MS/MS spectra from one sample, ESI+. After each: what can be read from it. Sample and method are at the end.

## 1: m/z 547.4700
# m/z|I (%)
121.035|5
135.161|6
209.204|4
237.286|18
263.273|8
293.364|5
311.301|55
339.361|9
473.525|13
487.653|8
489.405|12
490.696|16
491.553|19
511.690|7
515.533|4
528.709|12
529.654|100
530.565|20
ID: Composition C35H63O4+; not identified further. A better scan would help confirm this. Some main peaks are unassigned, so the spectrum may be mixed. RT = 2386 s

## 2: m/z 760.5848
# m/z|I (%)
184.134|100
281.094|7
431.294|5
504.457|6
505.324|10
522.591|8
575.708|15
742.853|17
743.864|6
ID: Ion formula probably C42H83NO8P+. RT = 2397 s.
Fragment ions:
  184.134 C10H18NO2+
  281.094 C14H18O4P+
  431.294 C23H44O5P+
  504.457 C29H63NO3P+

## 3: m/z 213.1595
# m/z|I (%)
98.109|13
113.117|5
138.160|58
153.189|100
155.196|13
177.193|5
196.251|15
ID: Ion formula probably C11H21N2O2+. Some main peaks are unassigned, so the spectrum may be mixed. RT = 2388 s

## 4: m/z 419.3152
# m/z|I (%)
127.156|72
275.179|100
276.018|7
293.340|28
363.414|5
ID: Ion formula probably C26H43O4+. A better scan would help confirm this. Some main peaks are unassigned, so the spectrum may be mixed. RT = 2399 s

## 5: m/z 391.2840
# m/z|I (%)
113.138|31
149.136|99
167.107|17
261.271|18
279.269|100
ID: Ion formula probably C24H39O4+. Some main peaks are unassigned, so the spectrum may be mixed. RT = 2382 s

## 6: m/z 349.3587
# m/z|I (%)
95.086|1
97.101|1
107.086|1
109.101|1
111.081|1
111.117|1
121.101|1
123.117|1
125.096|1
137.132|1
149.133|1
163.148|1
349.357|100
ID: Ion formula probably C23H45N2+. RT = 2392 s.
Fragment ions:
  95.086 C7H11+
  97.101 C7H13+
  107.086 C8H11+
  109.101 C8H13+
  111.117 C8H15+
  121.101 C9H13+
  123.117 C9H15+
  137.132 C10H17+
  149.133 C11H17+
  163.148 C12H19+
  349.357 precursor

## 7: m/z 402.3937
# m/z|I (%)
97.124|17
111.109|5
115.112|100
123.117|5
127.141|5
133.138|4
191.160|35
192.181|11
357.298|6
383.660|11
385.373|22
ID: Ion formula probably C24H52NO3+. RT = 2389 s.
Fragment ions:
  115.112 C7H15O+
  123.117 C9H15+

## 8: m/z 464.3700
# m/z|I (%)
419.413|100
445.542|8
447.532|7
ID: Ion formula probably C28H50NO4+. A better scan would help confirm this. Some main peaks are unassigned, so the spectrum may be mixed. RT = 2395 s

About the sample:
Sample origin: Homo sapiens
Mass spectrometer: LTQ Orbitrap Velos
Method: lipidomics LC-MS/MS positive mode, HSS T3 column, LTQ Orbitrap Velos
Time: 24 h
Material: primary human airway epithelial cells
Treatment: icMERS-CoV infection
Title: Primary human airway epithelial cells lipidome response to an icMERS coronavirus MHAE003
